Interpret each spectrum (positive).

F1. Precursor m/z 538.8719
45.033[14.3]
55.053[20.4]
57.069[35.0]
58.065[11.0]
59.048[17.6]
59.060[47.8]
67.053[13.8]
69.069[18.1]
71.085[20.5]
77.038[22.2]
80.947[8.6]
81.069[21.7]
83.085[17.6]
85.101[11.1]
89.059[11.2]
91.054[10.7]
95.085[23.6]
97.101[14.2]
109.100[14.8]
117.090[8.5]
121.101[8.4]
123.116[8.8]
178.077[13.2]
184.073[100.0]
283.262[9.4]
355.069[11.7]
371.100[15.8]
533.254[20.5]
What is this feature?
Small ions: 97.101 C7H13+, 58.065 C3H8N+. Formula: undetermined. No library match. Retention 1051 s.

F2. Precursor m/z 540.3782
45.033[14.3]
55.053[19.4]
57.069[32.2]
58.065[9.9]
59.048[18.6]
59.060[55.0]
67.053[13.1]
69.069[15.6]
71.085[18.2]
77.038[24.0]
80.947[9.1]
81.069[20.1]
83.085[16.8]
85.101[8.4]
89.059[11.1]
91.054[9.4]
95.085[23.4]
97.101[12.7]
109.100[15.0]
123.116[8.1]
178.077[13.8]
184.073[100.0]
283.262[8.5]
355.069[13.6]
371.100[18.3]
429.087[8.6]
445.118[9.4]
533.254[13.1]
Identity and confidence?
Small ions: 58.065 C3H8N+. Formula: undetermined. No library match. Retention 1054 s.

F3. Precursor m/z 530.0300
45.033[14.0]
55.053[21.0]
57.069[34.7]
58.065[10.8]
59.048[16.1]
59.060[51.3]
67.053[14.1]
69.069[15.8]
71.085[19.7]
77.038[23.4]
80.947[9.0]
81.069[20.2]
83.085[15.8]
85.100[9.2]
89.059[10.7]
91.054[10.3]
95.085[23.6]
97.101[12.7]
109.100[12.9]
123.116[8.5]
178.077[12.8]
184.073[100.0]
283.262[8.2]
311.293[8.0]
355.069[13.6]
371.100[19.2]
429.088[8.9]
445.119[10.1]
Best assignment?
Small ions: 58.065 C3H8N+. Formula: undetermined. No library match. Retention 1057 s.

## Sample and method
Source given for the study: Water
Preparation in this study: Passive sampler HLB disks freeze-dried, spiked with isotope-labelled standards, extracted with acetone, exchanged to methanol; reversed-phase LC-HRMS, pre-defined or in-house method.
Run details: material: river water passive sampler extract; method: pre-defined method, reversed-phase LC-HRMS
